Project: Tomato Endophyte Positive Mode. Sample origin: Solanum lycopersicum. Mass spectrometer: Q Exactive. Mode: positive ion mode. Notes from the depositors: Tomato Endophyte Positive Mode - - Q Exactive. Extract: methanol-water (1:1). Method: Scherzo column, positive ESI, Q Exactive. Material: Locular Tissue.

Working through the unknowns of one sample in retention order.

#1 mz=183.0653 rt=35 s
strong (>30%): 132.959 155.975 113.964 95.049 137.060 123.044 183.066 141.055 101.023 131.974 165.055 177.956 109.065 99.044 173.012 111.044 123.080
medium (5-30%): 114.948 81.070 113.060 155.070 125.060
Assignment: The ion is C9H11O4+.
Peaks: m/z 183.066 C9H11O4+ (precursor) | m/z 165.055 C9H9O3+ (H2O lost) | m/z 155.070 C8H11O3+ (CO lost) | m/z 141.055 C7H9O3+ (C2H2O lost) | m/z 137.060 C8H9O2+ (CH2O2 lost) | m/z 125.060 C7H9O2+ (C2H2O2 lost) | m/z 123.044 C7H7O2+ (C2H4O2 lost) | m/z 113.060 C6H9O2+ (C3H2O2 lost) | m/z 111.044 C6H7O2+ (C3H4O2 lost) | m/z 109.065 C7H9O+ (C2H2O3 lost) | m/z 101.023 C4H5O3+ (C5H6O lost) | m/z 99.044 C5H7O2+ (C4H4O2 lost) | m/z 95.049 C6H7O+ (C3H4O3 lost) | m/z 81.070 C6H9+

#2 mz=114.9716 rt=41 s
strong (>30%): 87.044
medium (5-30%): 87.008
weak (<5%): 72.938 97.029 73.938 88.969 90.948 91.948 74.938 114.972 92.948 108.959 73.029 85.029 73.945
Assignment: Likely inorganic or metal-containing ion.

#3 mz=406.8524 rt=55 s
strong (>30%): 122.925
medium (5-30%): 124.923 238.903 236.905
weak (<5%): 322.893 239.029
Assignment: Likely inorganic or metal-containing ion.

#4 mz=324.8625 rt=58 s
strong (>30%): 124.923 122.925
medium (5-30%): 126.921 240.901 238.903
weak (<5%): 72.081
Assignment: Likely inorganic or metal-containing ion.

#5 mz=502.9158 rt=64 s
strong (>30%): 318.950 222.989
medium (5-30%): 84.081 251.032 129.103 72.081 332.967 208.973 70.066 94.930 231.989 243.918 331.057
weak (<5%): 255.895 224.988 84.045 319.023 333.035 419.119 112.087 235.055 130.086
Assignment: By mass alone: 129.103 C6H13N2O+, 84.081 C5H10N+, 72.081 C4H10N+, 70.066 C4H8N+. Often a marker: 84.081 (lysine or pipecolate immonium); isomers are possible.

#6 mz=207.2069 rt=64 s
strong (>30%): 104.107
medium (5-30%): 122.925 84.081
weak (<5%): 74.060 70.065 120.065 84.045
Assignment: Ion formula probably C10H27N2O2+.
Peaks: m/z 104.107 C5H14NO+ | m/z 84.081 C5H10N+ | m/z 74.060 C3H8NO+

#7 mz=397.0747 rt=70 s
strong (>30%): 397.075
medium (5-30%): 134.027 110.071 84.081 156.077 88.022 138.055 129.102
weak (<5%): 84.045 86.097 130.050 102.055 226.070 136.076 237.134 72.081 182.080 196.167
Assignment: By mass alone: 138.055 C7H8NO2+, 136.076 C8H10NO+, 130.050 C5H8NO3+, 129.102 C6H13N2O+, 110.071 C5H8N3+, 102.055 C4H8NO2+, 86.097 C5H12N+, 84.081 C5H10N+, 84.045 C4H6NO+, 72.081 C4H10N+. Often a marker: 110.071 (histidine immonium), 86.097 (leucine or isoleucine immonium), 84.081 (lysine or pipecolate immonium); isomers are possible. Tentative formulas, best first: C14H17N6O4S2+ (97% of fragment height).

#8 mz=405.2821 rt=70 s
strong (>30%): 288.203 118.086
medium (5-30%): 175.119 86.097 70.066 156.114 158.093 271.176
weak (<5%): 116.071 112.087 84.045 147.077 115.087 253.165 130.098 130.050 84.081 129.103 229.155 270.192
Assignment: By mass alone: 158.093 C6H12N3O2+, 156.114 C7H14N3O+, 118.086 C5H12NO2+, 86.097 C5H12N+, 70.066 C4H8N+. Tentative formulas, best first: C17H37N6O5+ (97% of fragment height).
